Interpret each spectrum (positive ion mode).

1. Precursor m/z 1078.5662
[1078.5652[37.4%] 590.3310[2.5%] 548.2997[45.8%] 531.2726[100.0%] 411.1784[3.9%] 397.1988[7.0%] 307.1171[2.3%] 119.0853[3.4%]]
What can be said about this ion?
Ion formula probably C66H80NO12+. Another ion of the same compound would help confirm this. Some main peaks are unassigned, so the spectrum may be mixed. Observed at 130 s.

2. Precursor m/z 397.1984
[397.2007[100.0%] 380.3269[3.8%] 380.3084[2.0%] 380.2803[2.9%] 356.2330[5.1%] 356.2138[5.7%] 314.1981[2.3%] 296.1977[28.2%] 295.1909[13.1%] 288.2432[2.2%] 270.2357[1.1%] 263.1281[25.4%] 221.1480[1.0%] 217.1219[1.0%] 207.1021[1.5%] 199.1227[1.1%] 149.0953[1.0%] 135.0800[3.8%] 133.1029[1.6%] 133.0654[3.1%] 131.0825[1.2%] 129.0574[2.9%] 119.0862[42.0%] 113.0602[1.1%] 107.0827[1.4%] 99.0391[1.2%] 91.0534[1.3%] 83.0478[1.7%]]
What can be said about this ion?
Ion formula probably C24H29O5+. Observed at 130 s.
Fragment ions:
397.2007 C24H29O5+ precursor
263.1281 C15H19O4+
135.0800 C9H11O+
133.0654 C9H9O+
119.0862 C9H11+
Ranked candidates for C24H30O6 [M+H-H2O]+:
Dimethyldibenzylidene sorbitol, Cc1ccc(C2OC3COC(c4ccc(C)c(C)c4)OC3C(C(O)CO)O2)cc1C 17%
something else 83%

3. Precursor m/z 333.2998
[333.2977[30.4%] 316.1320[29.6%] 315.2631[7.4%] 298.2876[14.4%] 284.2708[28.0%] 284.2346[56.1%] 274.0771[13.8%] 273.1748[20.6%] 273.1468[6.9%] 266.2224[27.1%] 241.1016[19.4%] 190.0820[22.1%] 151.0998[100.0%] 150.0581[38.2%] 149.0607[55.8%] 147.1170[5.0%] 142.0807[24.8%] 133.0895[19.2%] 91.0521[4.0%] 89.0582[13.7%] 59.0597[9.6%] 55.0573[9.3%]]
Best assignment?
Ion formula probably C19H41O4+. A better scan would help confirm this. Observed at 133 s.

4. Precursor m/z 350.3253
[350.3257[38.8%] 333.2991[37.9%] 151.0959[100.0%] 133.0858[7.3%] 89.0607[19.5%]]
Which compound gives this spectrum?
[M+NH4]+ of C19H40O4; a weak lead is 2-[2-(2-tridecoxyethoxy)ethoxy]ethanol, CCCCCCCCCCCCCOCCOCCOCCO or something close to it. Observed at 133 s.
Fragment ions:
350.3257 C19H44NO4+ precursor
333.2991 C19H41O4+ (loss of NH3)
151.0959 C6H15O4+
Ranked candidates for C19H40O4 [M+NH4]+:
2-[2-(2-tridecoxyethoxy)ethoxy]ethanol, CCCCCCCCCCCCCOCCOCCOCCO 51%
something else 49%

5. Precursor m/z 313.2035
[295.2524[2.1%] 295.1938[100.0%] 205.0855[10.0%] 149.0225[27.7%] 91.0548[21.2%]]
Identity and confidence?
Precursor loses H2O to 295.1938. By mass alone: 91.0548 C7H7+. Ranked ion formulas (unconfirmed): C16H30N2O2P+, score 0.62. If right, neutral C16H29N2O2P, [M+H]+. Observed at 135 s.

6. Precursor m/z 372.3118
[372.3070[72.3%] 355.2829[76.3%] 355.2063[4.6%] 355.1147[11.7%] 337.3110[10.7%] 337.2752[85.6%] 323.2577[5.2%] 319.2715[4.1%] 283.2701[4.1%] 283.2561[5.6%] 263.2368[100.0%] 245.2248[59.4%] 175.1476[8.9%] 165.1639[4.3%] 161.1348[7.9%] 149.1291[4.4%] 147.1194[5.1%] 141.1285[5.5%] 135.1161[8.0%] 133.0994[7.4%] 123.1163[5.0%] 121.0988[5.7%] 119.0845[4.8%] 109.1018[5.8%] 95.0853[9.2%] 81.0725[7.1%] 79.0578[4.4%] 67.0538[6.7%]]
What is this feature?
Precursor loses H2O + NH3 to 337.2752. By mass alone: 135.1161 C10H15+, 123.1163 C9H15+, 109.1018 C8H13+, 95.0853 C7H11+, 67.0538 C5H7+. Observed at 136 s.

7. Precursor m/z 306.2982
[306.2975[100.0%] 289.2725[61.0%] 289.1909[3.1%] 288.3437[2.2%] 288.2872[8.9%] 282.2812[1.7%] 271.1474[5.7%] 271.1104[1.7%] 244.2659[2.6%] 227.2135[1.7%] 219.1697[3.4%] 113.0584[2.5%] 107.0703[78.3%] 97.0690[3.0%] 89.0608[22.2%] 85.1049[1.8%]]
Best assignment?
Precursor loses NH3 to 289.2725, H2O to 288.2872. Observed at 138 s.

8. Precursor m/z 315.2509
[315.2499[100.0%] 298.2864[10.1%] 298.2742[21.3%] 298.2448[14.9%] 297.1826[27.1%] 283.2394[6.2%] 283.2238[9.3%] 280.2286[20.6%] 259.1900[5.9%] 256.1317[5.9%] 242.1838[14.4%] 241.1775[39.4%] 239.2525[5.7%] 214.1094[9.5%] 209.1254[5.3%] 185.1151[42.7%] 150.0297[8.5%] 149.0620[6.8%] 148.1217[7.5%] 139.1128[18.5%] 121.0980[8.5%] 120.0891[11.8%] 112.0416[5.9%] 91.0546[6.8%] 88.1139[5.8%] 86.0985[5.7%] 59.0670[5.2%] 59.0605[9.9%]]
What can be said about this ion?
Composition C18H35O4+; not identified further. A better scan would help confirm this. Observed at 141 s.

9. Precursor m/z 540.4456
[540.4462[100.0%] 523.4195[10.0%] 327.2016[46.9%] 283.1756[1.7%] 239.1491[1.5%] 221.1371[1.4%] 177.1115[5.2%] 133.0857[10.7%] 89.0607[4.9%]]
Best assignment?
C28H62NO8+; most likely C28H58O8 as [M+NH4]+. No structure assigned. Observed at 142 s.
Fragment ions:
540.4462 C28H62NO8+ precursor
523.4195 C28H59O8+ (loss of NH3)
327.2016 C14H31O8+
Ranked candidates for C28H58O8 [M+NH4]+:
CCCCCCCCCCCCCCOCCOCCOCCOCCOCCOCCOCCO 26%
CCCCCCCCCCCCC(C)OCCOCCOCCOCCOCCOCCOCCO (in silico) 6%
something else 68%

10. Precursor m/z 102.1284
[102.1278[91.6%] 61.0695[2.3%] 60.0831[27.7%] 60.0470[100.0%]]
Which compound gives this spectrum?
Ion formula probably C6H16N+. Observed at 143 s.

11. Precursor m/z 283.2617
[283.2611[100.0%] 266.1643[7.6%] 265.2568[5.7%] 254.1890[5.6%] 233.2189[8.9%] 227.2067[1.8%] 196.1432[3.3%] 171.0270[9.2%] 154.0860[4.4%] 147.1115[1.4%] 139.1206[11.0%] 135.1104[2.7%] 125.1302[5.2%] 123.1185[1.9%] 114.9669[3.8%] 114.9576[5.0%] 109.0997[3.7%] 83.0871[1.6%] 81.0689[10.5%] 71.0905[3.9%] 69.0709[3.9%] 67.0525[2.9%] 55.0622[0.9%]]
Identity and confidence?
Ion formula probably C18H35O2+. A better scan would help confirm this. Observed at 143 s.

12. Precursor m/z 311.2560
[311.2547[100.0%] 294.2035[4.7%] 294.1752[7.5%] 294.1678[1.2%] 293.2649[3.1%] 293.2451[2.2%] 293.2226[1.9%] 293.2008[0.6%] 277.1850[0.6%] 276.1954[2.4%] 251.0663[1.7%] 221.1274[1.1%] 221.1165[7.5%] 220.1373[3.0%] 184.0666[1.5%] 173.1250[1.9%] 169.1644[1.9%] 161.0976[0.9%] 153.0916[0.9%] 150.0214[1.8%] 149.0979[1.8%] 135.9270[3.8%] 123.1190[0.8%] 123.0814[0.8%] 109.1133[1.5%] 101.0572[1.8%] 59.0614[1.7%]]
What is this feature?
Ion formula probably C17H36NaO3+. Another ion of the same compound would help confirm this. Observed at 144 s.

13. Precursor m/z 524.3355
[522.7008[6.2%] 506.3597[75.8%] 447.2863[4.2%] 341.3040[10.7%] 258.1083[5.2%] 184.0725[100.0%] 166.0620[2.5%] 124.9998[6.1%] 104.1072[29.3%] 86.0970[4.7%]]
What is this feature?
C25H51NO8P+; most likely C25H50NO8P as [M+H]+. No structure assigned. Observed at 145 s.
Fragment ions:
447.2863 C23H44O6P+ (loss of C2H7NO2)
341.3040 C21H41O3+
258.1083 C8H21NO6P+
184.0725 C5H15NO4P+
124.9998 C2H6O4P+
104.1072 C5H14NO+
86.0970 C5H12N+

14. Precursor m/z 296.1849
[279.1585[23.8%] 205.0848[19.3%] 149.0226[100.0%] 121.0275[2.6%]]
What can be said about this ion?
[M+NH4]+ of C16H22O4; probably Dibutyl phthalate, CCCCOC(=O)c1ccccc1C(=O)OCCCC or a near isomer. Observed at 146 s.
Fragment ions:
279.1585 C16H23O4+ (loss of NH3)
149.0226 C8H5O3+
Ranked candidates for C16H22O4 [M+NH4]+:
Dibutyl phthalate, CCCCOC(=O)c1ccccc1C(=O)OCCCC 45%
Diisobutyl phthalate, CC(C)COC(=O)c1ccccc1C(=O)OCC(C)C 3%
something else 52%

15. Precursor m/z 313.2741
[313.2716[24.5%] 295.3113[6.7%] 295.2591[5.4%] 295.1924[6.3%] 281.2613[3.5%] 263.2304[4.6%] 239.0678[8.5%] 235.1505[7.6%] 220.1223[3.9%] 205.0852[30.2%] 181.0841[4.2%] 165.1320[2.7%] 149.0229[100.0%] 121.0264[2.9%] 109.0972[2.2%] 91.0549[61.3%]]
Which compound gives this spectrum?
Ion formula probably C19H37O3+. A better scan would help confirm this. Observed at 148 s.

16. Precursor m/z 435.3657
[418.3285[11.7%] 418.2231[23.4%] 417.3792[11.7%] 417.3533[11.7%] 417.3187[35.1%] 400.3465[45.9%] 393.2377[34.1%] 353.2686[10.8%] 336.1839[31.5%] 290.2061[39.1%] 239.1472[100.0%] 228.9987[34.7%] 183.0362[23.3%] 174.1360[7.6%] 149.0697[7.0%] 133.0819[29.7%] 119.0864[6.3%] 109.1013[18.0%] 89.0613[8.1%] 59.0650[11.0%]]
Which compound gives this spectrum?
Ion formula probably C24H51O6+. A better scan would help confirm this. Observed at 148 s.

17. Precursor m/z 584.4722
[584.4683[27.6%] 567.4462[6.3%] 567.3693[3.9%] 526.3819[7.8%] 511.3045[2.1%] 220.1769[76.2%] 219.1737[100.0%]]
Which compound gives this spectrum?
[M+NH4]+ of C30H62O9; a weak lead is CCCCCCCCCCCCCCOCCOCCOCCOCCOCCOCCOCCOCCO or something close to it. A better scan would help confirm this. Observed at 150 s.
Fragment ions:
584.4683 C30H66NO9+ precursor
567.4462 C30H63O9+ (loss of NH3)
219.1737 C15H23O+
Ranked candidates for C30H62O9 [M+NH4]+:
CCCCCCCCCCCCCCOCCOCCOCCOCCOCCOCCOCCOCCO 62%
something else 38%

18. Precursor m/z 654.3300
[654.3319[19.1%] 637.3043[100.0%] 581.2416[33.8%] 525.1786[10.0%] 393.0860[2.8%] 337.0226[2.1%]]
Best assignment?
Tentatively CC(C)(C)c1ccc(OP2(=O)OCC3(CO2)COP(=O)(Oc2ccc(C(C)(C)C)cc2C(C)(C)C)OC3)c(C(C)(C)C)c1 (C33H50O8P2, [M+NH4]+). Observed at 150 s.
Fragment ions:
654.3319 C33H54NO8P2+ precursor
637.3043 C33H51O8P2+ (loss of NH3)
581.2416 C29H43O8P2+ (loss of C4H11N)
525.1786 C25H35O8P2+
Ranked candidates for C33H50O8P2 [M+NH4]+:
CC(C)(C)c1ccc(OP2(=O)OCC3(CO2)COP(=O)(Oc2ccc(C(C)(C)C)cc2C(C)(C)C)OC3)c(C(C)(C)C)c1 63%
something else 37%

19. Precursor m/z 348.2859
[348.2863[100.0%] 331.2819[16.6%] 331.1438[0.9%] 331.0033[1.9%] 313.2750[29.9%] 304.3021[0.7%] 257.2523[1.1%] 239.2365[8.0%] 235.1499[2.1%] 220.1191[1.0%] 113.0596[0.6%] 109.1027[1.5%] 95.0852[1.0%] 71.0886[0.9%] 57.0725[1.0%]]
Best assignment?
Likely the lipid NAE 18:1 (C20H39NO2, [M+Na]+). Another ion of the same compound would help confirm this. Observed at 151 s.
Fragment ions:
348.2863 C20H39NNaO2+ precursor
239.2365 C16H31O+

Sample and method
Run type: pooled QC
Method: positive mode
Project: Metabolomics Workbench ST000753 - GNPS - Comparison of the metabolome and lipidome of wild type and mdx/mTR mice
